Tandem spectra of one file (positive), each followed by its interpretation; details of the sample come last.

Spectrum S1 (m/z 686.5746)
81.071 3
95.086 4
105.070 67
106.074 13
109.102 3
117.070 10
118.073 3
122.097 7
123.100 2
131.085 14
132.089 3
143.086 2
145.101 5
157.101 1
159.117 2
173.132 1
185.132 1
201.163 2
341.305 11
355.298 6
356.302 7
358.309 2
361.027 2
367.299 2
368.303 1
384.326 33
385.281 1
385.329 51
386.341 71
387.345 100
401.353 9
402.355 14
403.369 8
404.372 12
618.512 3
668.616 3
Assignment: Low-mass fragments fit 122.097 C8H12N+, 117.070 C9H9+, 105.070 C8H9+. It comes off at 22.6 min.

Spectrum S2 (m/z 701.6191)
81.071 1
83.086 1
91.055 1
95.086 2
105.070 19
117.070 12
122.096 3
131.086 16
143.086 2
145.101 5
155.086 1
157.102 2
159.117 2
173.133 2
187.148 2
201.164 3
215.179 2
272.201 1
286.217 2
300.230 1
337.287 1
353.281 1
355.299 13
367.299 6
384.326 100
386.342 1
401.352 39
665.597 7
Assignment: Best ion formula, uncertain: C44H81N2O4+. Class: Fatty Acyls. It comes off at 22.6 min.
Chance of each structure for C44H80N2O4 [M+H]+: 0.42 CCCCCCC(O)CCCCCCCCCCC(=O)NCc1cccc(CNC(=O)CCCCCCCCCCC(O)CCCCCC)c1; 0.58 none of these
Peak assignments: 105.070: C8H9+; 117.070: C9H9+; 131.086: C10H11+; 145.101: C11H13+

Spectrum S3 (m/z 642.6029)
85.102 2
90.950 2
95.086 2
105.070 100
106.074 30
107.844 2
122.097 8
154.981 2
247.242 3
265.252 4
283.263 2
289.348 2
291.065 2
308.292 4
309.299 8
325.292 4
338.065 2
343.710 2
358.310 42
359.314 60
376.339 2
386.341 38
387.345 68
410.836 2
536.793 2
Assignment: Best ion formula, uncertain: C42H77N2O2+. The selected precursor is its M+1 isotope peak. It comes off at 22.6 min.

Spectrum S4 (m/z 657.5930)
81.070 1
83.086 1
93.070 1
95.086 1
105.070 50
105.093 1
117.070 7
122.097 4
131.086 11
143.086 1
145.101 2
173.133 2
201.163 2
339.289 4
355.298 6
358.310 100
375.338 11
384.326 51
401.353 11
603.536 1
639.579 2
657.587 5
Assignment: Best ion formula, uncertain: C42H77N2O3+. It comes off at 22.6 min.

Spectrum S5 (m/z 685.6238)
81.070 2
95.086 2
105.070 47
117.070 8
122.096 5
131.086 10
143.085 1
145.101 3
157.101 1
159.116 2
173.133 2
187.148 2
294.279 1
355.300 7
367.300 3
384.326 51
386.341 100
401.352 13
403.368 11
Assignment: Best ion formula, uncertain: C44H81N2O3+. It comes off at 22.7 min.

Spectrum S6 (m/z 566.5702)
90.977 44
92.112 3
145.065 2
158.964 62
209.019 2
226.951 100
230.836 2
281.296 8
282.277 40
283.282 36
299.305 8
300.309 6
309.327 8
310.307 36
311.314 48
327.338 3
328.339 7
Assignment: Composition C36H73N2O2+; not identified further. The selected precursor is its M+1 isotope peak. It comes off at 22.6 min.

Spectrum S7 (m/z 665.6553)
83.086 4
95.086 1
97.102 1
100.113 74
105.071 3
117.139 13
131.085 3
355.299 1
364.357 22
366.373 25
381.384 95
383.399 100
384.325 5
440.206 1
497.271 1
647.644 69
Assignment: Ion C42H85N2O3+, likely [M+H]+ of C42H84N2O3; structure open. It comes off at 22.7 min.

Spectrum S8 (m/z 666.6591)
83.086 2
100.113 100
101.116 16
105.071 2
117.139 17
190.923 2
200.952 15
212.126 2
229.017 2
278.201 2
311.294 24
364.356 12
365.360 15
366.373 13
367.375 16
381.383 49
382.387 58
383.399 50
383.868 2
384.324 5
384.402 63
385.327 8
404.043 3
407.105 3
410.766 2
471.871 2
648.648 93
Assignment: Composition C42H85N2O3+; not identified further. The selected precursor is its M+1 isotope peak. It comes off at 22.7 min.

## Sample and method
Organism or sample type: Homo sapiens
Instrument: Exactive (Thermo Scientific)
Treatment: untreated control
Extract: chloroform/methanol
Material: hepatoma cells
Strain: HepG2
Title: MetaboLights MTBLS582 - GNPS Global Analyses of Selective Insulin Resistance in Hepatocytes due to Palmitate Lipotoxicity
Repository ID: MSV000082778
